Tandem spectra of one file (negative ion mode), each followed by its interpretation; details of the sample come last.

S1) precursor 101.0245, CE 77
59.0140(66.2) (C2H3O2- loss of C2H2O),
73.0298(100.0) (C3H5O2- loss of CO),
101.0249(62.7) (C4H5O3- precursor)
Annotation: Ion C4H5O3-, likely [M-H]- of C4H6O3; structure open. This scan alone may not settle the call. The spectrum may be mixed. Observed at 126 s.

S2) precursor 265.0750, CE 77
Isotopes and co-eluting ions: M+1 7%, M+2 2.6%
59.0139(100.0) (C2H3O2-),
74.9876(7.9),
79.9577(13.2),
96.9602(41.2) (HO4S-),
149.8232(8.6)
Annotation: Ion C10H17O6S-, likely [M-H]- of C10H18O6S; structure open. This scan alone may not settle the call. Observed at 127 s.

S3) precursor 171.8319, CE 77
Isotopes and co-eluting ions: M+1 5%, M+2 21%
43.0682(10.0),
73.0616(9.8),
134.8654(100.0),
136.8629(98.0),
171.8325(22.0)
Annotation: Likely inorganic or metal-containing ion. Observed at 127 s.

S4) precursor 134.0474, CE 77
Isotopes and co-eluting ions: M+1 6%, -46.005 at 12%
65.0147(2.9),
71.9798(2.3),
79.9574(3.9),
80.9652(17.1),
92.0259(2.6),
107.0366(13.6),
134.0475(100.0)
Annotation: The ion is C5H4N5-. Observed at 129 s.

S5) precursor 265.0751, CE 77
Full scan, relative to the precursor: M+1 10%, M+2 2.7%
59.0139(100.0) (C2H3O2-),
59.0734(8.5),
85.0298(11.9) (C4H5O2-),
96.9600(39.5) (HO4S-),
109.8583(7.7),
119.0982(8.1),
133.1722(9.0)
Annotation: Ion C10H17O6S-, likely [M-H]- of C10H18O6S; structure open. This scan alone may not settle the call. Observed at 130 s.

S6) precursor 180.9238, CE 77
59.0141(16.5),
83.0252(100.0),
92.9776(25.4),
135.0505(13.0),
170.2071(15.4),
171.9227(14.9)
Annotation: No annotation. Observed at 130 s.

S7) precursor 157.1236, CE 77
42.9351(10.8),
43.9240(12.7),
59.0140(100.0) (C2H3O2- loss of C7H14),
112.9232(21.6),
157.1238(75.0) (C9H17O2- precursor)
Annotation: Ion C9H17O2-, likely [M-H]- of C9H18O2; structure open. The spectrum may be mixed. Observed at 130 s.

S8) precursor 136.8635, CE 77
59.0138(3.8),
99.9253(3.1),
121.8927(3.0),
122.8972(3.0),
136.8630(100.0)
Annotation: Likely inorganic or metal-containing ion. This scan alone may not settle the call. Observed at 131 s.

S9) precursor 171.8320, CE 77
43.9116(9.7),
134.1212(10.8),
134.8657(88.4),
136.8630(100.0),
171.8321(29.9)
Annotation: Likely inorganic or metal-containing ion. This scan alone may not settle the call. Observed at 131 s.

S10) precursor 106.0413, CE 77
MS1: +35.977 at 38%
41.0146(58.3),
65.0148(15.9) (C3HN2- loss of C2H3N),
80.9519(7.8),
106.0413(100.0) (C5H4N3- precursor)
Annotation: Ion C5H4N3-, likely [M-H]- of C5H5N3; structure open. Observed at 131 s.

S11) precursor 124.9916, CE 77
41.9986(3.2),
59.9849(2.5),
79.9574(26.5),
96.9603(100.0) (HO4S- hydrogen sulfate),
124.9915(55.1) (C2H5O4S- precursor)
Annotation: [M-H]- of C2H6O4S, probably Ethyl sulfate, CCOS(=O)(=O)O. Likely class: Organic sulfuric acids and derivatives. Observed at 132 s.
Possible structures for C2H6O4S [M-H]- (probability): Ethyl sulfate, CCOS(=O)(=O)O, p=0.80 | none of these, p=0.20

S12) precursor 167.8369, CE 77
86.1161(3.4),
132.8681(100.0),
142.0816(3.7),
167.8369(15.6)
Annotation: Likely inorganic or metal-containing ion. This scan alone may not settle the call. Observed at 133 s.

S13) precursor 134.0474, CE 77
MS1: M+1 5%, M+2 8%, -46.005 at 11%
65.0144(1.9) (C3HN2- loss of C2H3N3),
79.9578(3.3),
80.9654(14.4),
92.0255(4.0) (C4H2N3- loss of CH2N2),
107.0365(13.8) (C4H3N4- loss of HCN),
134.0475(100.0) (C5H4N5- precursor)
Annotation: The ion is C5H4N5-. Observed at 133 s.

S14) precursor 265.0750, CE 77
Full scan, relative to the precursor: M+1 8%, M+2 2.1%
59.0140(100.0) (C2H3O2-),
79.9580(8.2),
85.0296(11.1) (C4H5O2-),
96.9604(33.2) (HO4S-),
200.1026(6.8)
Annotation: The ion is C10H17O6S-. This scan alone may not settle the call. Observed at 133 s.

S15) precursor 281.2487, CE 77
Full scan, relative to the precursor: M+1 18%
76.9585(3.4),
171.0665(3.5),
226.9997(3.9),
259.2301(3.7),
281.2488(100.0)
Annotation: The ion is C18H33O2-. May be an in-source fragment. Observed at 133 s.

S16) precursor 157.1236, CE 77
59.0140(100.0) (C2H3O2- loss of C7H14),
112.9225(17.0),
142.1084(13.1),
157.1234(80.9) (C9H17O2- precursor)
Annotation: Ion C9H17O2-, likely [M-H]- of C9H18O2; structure open. The spectrum may be mixed. Observed at 134 s.
Possible structures for C9H18O2 [M-H]- (probability): Heptyl acetate, CCCCCCCOC(C)=O, p=0.31 | none of these, p=0.69

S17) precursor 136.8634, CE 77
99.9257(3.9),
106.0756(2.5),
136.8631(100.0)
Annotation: Likely inorganic or metal-containing ion. This scan alone may not settle the call. Observed at 135 s.

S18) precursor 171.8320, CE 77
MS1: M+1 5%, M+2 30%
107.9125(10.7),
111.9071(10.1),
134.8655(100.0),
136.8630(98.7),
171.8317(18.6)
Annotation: Likely inorganic or metal-containing ion. This scan alone may not settle the call. Observed at 135 s.

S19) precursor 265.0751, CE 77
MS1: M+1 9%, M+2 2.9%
59.0139(100.0) (C2H3O2-),
79.9578(12.4),
85.0297(11.4) (C4H5O2-),
96.9602(39.7) (HO4S-)
Annotation: Ion formula probably C10H17O6S-. This scan alone may not settle the call. Observed at 137 s.

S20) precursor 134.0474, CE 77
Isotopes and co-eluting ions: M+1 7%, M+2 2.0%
65.0146(2.1) (C3HN2- loss of C2H3N3),
79.9572(0.9),
80.9653(5.7),
92.0255(3.1) (C4H2N3- loss of CH2N2),
107.0366(11.1) (C4H3N4- loss of HCN),
134.0474(100.0) (C5H4N5- precursor)
Annotation: Likely Adenine, Nc1nc[nH]c2ncnc1-2 or a close isomer (C5H5N5, [M-H]-). Observed at 137 s.
Possible structures for C5H5N5 [M-H]- (probability): Adenine, Nc1nc[nH]c2ncnc1-2, p=0.46 | none of these, p=0.54

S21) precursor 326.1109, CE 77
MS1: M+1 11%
78.9437(15.4),
125.1537(13.9),
134.0474(100.0) (C5H4N5-)
Annotation: Ion formula probably C12H16N5O6-. Observed at 137 s.

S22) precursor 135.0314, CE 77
41.0145(3.3),
65.0148(15.4) (C3HN2- loss of C2H2N2O),
66.0098(7.0),
92.0255(65.4) (C4H2N3- loss of HNCO),
99.9259(12.9),
111.9744(3.7),
135.0317(100.0) (C5H3N4O- precursor)
Annotation: The ion is C5H3N4O-. This scan alone may not settle the call. The spectrum may be mixed. Observed at 138 s.

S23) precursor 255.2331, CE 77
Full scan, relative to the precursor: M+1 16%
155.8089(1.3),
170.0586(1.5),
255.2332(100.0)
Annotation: Ion formula probably C16H31O2-. This scan alone may not settle the call. Observed at 139 s.

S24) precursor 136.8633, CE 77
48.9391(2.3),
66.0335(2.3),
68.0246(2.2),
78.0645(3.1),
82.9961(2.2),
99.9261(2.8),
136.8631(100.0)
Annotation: Likely inorganic or metal-containing ion. This scan alone may not settle the call. Observed at 139 s.

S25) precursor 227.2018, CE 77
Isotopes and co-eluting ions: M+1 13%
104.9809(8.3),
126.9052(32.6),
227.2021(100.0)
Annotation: The ion is C14H27O2-. This scan alone may not settle the call. Observed at 139 s.

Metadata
Organism: Escherichia coli
MS platform: Thermo Orbitrap Exploris 240
This injection: material: bacterial cell pellet; treatment: untreated growth control; strain: clinical isolate; time: 2 h; timepoint: 2h; sample source: E coli bacteria medium supernatant
Study: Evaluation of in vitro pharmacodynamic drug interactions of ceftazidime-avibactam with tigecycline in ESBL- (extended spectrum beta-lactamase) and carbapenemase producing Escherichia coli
